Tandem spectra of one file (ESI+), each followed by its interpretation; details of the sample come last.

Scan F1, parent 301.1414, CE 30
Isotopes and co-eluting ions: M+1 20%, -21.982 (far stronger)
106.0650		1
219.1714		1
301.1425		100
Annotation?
Composition C16H22NaO4+; not identified further. Another ion of the same compound would help confirm this. RT = 12.2 min

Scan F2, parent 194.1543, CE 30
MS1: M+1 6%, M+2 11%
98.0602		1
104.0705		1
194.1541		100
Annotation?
Best ion formula, uncertain: C12H20NO+. (p = 0.78). RT = 12.2 min.
Annotated peaks: 194.1541 precursor | 98.0602 C5H8NO+ loss of C7H12

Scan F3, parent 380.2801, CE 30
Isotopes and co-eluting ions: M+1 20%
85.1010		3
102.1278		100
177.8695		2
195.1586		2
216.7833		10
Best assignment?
Best ion formula, uncertain: C22H38NO4+. (p = 0.84). RT = 12.2 min.
Annotated peaks: 102.1278 C6H16N+

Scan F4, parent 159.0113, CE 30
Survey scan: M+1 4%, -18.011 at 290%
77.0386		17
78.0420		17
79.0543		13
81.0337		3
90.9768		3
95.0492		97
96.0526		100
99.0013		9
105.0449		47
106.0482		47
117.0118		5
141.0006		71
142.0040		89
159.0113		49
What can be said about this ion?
Composition C6H7O3S+; not identified further. Much of the strong signal is not assigned to this ion. RT = 12.3 min

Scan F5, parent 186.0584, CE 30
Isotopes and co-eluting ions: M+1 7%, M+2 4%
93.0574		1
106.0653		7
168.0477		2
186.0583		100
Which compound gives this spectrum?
Best ion formula, uncertain: C8H12NO2S+. This spectrum alone may not be enough to confirm it. (p = 0.81). RT = 12.3 min.
Annotated peaks: 186.0583 precursor | 168.0477 C8H10NOS+ loss of H2O | 106.0653 C7H8N+ loss of CH4O2S | 93.0574 C6H7N+•

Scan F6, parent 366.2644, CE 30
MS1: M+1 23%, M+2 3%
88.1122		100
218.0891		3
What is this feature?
Best ion formula, uncertain: C21H36NO4+. (p = 0.82). RT = 12.3 min.
Annotated peaks: 88.1122 C5H14N+

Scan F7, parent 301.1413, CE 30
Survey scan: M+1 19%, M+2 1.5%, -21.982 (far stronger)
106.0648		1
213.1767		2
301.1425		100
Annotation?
Composition C16H22NaO4+; not identified further. Another ion of the same compound would help confirm this. RT = 12.3 min

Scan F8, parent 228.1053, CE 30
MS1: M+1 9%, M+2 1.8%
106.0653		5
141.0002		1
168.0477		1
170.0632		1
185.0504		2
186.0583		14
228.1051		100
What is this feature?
Precursor loses C3H6 to 186.0583. Tentative formulas, best first: C11H18NO2S+ (100% of fragment height). The first would be C11H17NO2S as [M+H]+. If C11H18NO2S+: fragments: 186.0583 C8H12NO2S+, 170.0632 C8H12NOS+, 168.0477 C8H10NOS+, 141.0002 C6H5O2S+, 106.0653 C7H8N+. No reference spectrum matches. RT = 12.3 min

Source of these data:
Organism or sample type: Arabidopsis thaliana
Instrument: Thermo Q Exactive HF hybrid Orbitrap
Sample: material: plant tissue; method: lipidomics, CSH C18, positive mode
Study: Arabidopsis Nit1 knockout metabolomics
Accession: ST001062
